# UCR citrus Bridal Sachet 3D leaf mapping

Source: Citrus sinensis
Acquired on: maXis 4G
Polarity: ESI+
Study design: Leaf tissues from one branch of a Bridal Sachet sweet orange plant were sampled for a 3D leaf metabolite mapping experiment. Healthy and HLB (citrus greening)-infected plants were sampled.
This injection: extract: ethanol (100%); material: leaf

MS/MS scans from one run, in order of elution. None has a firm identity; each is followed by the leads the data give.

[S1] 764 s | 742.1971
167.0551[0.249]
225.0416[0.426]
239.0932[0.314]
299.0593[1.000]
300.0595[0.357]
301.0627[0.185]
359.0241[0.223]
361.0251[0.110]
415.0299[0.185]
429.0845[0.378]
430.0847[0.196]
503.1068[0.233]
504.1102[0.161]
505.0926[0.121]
Likely siloxane background ion.

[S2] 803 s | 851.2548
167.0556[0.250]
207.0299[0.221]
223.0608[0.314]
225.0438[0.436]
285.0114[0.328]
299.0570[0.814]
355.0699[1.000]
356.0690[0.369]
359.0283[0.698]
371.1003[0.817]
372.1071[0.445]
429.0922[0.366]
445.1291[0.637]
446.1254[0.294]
Likely siloxane background ion.

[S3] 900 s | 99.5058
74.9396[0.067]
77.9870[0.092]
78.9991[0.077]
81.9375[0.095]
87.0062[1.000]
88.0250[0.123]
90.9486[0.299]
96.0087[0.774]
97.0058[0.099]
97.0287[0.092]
Unassigned.
